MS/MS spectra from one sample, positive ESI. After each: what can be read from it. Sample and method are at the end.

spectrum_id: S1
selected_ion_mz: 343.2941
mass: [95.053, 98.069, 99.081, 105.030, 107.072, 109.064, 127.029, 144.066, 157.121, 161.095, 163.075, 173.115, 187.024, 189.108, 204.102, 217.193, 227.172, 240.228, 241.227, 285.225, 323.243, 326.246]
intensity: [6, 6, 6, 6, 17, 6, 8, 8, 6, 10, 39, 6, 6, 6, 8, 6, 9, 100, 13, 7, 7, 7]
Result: Best ion formula, uncertain: C19H39N2O3+. Much of the strong signal is not assigned to this ion. tR 312 s.

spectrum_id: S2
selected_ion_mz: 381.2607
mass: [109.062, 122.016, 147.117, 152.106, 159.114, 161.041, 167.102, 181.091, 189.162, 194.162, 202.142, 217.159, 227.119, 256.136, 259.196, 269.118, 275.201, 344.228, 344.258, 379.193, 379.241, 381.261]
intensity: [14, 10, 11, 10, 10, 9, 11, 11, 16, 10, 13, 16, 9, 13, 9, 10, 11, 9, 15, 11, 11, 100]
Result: Best ion formula, uncertain: C22H37O5+. A better scan would help confirm this. tR 310 s.

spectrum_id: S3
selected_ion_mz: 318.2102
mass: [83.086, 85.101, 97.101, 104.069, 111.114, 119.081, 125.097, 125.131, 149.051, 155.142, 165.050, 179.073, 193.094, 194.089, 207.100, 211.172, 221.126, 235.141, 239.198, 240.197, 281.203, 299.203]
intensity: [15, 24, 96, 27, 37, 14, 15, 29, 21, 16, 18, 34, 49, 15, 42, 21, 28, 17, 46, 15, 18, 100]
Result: Best ion formula, uncertain: C16H32NO3S+. A better scan would help confirm this. Much of the strong signal is not assigned to this ion. tR 307 s.

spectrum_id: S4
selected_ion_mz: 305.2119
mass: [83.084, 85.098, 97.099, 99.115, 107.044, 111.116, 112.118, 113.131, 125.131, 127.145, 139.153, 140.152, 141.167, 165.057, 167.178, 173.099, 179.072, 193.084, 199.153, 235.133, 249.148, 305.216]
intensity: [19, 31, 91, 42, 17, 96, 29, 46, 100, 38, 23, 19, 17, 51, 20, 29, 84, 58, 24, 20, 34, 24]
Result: Best ion formula, uncertain: C19H29O3+. A better scan would help confirm this. Much of the strong signal is not assigned to this ion. tR 307 s.

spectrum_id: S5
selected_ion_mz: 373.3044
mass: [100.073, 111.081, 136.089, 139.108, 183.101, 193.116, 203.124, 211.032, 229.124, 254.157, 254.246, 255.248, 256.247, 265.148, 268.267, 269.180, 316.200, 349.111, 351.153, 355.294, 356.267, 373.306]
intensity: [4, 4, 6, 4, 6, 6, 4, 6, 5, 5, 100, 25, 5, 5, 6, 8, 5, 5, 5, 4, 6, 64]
ann: [null, "C7H11O+", null, null, "C10H15O3+", null, null, null, null, null, "C16H32NO+", null, null, null, null, null, null, null, null, "C20H39N2O3+ loss of H2O", null, "precursor"]
Result: Likely formula C20H40N2O4 ([M+H]+, ion C20H41N2O4+). tR 311 s.
Structure candidates for C20H40N2O4 [M+H]+, most likely first: CCCCCCCCCCCCCC(=O)NCCN(CCO)CC(=O)O, p=0.38; other, p=0.62

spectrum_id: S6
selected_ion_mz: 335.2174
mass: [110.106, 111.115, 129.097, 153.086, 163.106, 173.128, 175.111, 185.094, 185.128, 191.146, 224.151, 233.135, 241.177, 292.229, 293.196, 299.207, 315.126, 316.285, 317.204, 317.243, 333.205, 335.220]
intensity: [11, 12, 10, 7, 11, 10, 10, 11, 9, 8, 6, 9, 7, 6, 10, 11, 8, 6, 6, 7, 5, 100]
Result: Best ion formula, uncertain: C18H32NaO4+. A better scan would help confirm this. tR 309 s.

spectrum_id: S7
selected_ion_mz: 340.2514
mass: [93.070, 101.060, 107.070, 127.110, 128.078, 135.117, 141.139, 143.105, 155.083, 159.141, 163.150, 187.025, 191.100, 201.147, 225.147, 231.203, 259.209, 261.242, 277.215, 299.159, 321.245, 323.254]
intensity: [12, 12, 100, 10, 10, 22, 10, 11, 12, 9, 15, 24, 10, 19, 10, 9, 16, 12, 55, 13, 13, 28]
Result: Small ions: 141.139 C8H17N2+, 135.117 C10H15+, 107.070 C4H11O3+, 93.070 C7H9+. tR 308 s.

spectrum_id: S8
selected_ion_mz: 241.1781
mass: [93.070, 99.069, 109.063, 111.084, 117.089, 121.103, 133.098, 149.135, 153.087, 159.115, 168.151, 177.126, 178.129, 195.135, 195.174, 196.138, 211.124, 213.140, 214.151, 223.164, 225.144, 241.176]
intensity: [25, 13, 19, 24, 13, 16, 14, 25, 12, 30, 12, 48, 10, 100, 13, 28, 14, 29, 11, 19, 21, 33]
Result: Ion formula C14H25O3+; adduct and structure open. A better scan would help confirm this. Much of the strong signal is not assigned to this ion. tR 310 s.

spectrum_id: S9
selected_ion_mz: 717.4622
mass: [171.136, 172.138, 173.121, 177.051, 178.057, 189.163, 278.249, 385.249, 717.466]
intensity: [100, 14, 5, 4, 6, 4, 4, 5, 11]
ann: ["C10H19O2+", null, null, null, null, "C14H21+", null, null, "precursor"]
Result: Best ion formula, uncertain: C34H69O15+. tR 305 s.
Structure candidates for C34H68O15 [M+H]+, most likely first: CCCCC(CC)C(=O)OCCOCCOCCOCCOCCOCCOCCOCCOCCOCCOCCOCCOCCO, p=0.14; CCCCCCCC(=O)OCCOCCOCCOCCOCCOCCOCCOCCOCCOCCOCCOCCOCCO, p=0.09; other, p=0.77

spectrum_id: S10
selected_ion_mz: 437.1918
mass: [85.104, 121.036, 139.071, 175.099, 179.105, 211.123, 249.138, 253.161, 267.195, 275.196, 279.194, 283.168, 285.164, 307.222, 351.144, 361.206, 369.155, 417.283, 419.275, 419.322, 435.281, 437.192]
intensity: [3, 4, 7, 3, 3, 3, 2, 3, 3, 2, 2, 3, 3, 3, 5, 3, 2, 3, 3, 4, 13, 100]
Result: Best ion formula, uncertain: C24H30NaO6+. A better scan would help confirm this. tR 313 s.

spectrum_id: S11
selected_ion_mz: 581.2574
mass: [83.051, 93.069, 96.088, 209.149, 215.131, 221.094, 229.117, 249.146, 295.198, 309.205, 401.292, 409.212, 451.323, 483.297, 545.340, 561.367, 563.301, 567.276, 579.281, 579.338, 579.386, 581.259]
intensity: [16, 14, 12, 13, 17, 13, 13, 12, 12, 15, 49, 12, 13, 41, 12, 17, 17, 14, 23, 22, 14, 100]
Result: Best ion formula, uncertain: C24H46NaO12S+. A better scan would help confirm this. tR 308 s.

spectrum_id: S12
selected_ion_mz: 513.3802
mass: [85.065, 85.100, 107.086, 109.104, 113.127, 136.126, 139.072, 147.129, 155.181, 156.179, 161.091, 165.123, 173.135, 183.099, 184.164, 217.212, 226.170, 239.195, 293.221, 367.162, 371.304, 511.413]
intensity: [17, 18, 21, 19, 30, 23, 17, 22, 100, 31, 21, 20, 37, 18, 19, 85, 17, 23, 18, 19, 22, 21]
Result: Small ions: 161.091 C6H13N2O3+, 107.086 C8H11+, 85.100 C6H13+. tR 305 s.

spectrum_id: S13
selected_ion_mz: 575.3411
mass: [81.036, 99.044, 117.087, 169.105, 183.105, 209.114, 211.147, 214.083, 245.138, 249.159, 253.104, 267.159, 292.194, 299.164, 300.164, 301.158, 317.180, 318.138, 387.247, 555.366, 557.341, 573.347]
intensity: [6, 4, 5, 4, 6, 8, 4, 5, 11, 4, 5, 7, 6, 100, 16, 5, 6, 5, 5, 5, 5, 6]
ann: [null, "C5H7O2+", null, null, null, null, "C16H19+", null, "C12H21O5+", null, null, "C15H23O4+", null, "C19H23O3+", null, "C22H21O+", null, null, null, null, null, null]
Result: Ion formula C29H51O11+; adduct and structure open. A better scan would help confirm this. tR 309 s.

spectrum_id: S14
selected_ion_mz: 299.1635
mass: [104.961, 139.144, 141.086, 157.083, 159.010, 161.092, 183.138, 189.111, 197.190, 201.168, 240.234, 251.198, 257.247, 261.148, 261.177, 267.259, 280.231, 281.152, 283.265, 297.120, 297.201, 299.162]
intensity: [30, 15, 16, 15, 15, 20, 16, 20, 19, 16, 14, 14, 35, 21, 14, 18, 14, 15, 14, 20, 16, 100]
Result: Best ion formula, uncertain: C19H23O3+. A better scan would help confirm this. Much of the strong signal is not assigned to this ion. tR 311 s.

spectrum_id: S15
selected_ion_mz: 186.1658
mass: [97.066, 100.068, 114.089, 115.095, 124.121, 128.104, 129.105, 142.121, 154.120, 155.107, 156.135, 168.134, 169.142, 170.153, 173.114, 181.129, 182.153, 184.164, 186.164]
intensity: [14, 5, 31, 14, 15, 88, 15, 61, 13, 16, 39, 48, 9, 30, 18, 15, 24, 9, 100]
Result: Not annotated. tR 316 s.

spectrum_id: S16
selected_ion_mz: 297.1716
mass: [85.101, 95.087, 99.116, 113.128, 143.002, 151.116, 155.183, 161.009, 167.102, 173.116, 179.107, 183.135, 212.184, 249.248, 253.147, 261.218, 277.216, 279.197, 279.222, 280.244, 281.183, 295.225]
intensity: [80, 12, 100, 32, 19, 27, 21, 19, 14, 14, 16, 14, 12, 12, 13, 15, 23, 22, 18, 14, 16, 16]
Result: Neutral losses: C6H10O4 to 151.116. Small ions: 99.116 C7H15+, 85.101 C6H13+. tR 305 s.

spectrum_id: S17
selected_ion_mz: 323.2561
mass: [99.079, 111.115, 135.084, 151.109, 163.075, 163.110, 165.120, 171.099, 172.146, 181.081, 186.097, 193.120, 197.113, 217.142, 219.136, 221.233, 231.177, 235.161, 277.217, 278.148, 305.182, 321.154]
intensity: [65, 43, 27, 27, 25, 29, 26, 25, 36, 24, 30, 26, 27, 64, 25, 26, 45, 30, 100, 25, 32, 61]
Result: Ion formula C20H35O3+; adduct and structure open. A better scan would help confirm this. Much of the strong signal is not assigned to this ion. tR 309 s.

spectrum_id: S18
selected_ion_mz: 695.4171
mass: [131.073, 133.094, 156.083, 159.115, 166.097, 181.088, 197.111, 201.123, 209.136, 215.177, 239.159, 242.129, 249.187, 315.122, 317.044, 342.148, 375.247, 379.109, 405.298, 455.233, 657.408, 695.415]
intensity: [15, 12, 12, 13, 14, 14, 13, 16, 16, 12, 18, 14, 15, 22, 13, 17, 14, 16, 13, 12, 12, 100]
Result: Ion formula C32H64NaO14+; adduct and structure open. This ion alone may not settle the call. tR 305 s.

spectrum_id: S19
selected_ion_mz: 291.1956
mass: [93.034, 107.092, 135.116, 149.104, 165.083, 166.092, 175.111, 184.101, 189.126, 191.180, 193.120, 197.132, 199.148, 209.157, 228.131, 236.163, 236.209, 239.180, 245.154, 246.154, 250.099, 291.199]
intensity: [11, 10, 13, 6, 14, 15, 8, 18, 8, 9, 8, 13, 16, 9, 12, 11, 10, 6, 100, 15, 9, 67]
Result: Tentative formulas, best first: C18H27O3+ (score 0.61, explains 49%). Under C18H27O3+: assigned ions: 245.154 C16H21O2+, 199.148 C15H19+, 197.132 C15H17+, 191.180 C14H23+, 189.126 C13H17O+, 175.111 C12H15O+, 135.116 C10H15+, 93.034 C6H5O+. Neutral losses: C2H6O to 245.154. tR 313 s.

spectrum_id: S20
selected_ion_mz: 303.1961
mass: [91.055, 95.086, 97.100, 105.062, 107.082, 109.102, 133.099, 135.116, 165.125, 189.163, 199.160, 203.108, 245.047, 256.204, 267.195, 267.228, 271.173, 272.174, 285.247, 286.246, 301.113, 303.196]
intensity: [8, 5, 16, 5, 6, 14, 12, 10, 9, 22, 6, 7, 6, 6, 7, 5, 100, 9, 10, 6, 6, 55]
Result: Best ion formula, uncertain: C19H27O3+. May be an in-source fragment. Much of the strong signal is not assigned to this ion. tR 313 s.

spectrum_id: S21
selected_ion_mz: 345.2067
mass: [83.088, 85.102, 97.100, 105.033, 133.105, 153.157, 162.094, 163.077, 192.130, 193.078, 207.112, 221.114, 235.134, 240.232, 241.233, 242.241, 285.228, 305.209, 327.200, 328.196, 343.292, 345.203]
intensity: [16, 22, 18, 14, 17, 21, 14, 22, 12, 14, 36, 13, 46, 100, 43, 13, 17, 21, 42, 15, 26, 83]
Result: Best ion formula, uncertain: C21H29O4+. A better scan would help confirm this. Much of the strong signal is not assigned to this ion. tR 307 s.

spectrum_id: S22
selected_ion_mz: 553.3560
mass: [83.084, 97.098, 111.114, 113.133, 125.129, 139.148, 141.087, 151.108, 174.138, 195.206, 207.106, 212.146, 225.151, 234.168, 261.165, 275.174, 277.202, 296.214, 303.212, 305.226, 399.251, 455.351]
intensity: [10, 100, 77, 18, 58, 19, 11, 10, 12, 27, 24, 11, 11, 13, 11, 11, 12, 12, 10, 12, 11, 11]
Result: Small ions: 139.148 C10H19+, 113.133 C8H17+, 83.084 C6H11+. tR 311 s.

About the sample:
Organism or sample type: Homo sapiens
MS platform: maXis
Study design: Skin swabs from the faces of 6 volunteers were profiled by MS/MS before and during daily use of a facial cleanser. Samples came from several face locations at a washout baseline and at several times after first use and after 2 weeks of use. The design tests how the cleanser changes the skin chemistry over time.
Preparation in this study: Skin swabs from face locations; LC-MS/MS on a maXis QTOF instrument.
This injection: treatment: Colgate facial cleanser; material: facial skin swab; time: day 1, 0 hours after first use
Study: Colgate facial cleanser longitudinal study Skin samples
